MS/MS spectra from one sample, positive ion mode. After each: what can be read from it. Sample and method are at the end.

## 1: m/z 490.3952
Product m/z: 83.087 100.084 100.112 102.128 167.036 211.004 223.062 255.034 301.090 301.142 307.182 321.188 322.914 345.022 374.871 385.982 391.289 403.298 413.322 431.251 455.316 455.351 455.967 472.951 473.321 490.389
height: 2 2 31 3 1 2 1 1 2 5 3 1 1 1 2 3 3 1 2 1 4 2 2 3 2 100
Low-mass fragments fit 102.128 C6H16N+, 100.112 C6H14N+. No confident formula. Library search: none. Observed at 683 s.

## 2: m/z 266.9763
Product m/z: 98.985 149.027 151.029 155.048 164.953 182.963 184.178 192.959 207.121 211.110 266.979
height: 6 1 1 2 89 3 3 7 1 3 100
Likely inorganic or metal-containing ion. Observed at 405 s.

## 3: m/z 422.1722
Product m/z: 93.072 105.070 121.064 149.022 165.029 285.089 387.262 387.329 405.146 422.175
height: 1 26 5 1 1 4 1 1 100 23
Candidate ion formulas, none certain: C18H29N3NaO5S+, score 0.74; C20H25FN3O6+, score 0.25. If right, neutral C18H29N3O5S, [M+Na]+. Assuming C18H29N3NaO5S+: fragments: 405.146 C18H26N2NaO5S+, 121.064 C8H9O+, 105.070 C8H9+. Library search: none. Observed at 47 s.

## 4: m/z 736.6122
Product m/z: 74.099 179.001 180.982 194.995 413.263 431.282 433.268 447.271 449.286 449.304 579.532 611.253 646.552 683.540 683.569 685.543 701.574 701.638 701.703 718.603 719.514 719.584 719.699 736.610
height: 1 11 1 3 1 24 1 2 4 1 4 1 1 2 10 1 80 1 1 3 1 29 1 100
Mass differences fit NH3 to 719.584, H2O + NH3 to 701.574. No confident formula. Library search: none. Observed at 569 s.

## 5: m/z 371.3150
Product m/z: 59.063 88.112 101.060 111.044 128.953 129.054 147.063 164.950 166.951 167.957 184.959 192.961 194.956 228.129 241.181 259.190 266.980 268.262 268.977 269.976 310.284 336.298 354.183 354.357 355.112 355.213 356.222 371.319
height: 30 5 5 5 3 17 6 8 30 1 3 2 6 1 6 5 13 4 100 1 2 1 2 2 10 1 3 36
Best ion formula, uncertain: C22H43O4+. The call may need more than this one scan. Much of the strong signal is not assigned to this ion. Observed at 365 s.

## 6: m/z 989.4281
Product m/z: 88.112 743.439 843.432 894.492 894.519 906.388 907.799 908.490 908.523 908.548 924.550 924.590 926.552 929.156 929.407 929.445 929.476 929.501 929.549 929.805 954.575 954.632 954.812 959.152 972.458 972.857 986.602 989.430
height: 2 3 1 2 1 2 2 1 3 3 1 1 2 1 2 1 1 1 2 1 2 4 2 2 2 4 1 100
Mass differences fit C2H4O2 to 929.407. Low-mass fragments fit 88.112 C5H14N+. No confident formula. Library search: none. Observed at 647 s.

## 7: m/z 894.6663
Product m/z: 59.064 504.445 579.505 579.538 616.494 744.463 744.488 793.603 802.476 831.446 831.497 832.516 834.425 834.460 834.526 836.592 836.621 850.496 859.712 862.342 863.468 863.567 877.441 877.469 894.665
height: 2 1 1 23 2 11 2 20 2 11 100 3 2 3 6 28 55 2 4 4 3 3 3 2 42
Best ion formula, uncertain: C49H93NNaO11+. Another ion of the same compound would help confirm this. Observed at 402 s.

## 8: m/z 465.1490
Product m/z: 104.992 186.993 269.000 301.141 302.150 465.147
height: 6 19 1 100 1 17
Candidate ion formulas, none certain: C16H30KN2O11+, score 0.11. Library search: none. Observed at 24 s.

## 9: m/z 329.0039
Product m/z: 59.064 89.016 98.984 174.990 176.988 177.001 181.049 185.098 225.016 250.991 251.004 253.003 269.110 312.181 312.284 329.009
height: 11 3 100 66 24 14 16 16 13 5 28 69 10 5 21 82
No confident formula. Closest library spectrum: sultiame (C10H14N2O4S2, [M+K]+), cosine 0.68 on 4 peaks; too weak to name it. Observed at 392 s.

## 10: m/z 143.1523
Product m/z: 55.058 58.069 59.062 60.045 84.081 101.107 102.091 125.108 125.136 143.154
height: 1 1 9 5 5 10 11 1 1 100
Low-mass fragments fit 101.107 C5H13N2+. No confident formula. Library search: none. Observed at 622 s.

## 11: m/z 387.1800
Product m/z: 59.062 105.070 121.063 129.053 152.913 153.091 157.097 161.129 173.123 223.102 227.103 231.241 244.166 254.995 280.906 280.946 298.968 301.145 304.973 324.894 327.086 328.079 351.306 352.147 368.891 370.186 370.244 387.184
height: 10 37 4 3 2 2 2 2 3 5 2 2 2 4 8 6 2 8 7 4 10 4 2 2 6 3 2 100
Low-mass fragments fit 157.097 C7H13N2O2+, 153.091 C9H13O2+, 105.070 C8H9+. No confident formula. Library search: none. Observed at 59 s.

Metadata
Organism: Mus musculus
Strain: C57BL/6
Material: lipid standards
Run type: standard
Title: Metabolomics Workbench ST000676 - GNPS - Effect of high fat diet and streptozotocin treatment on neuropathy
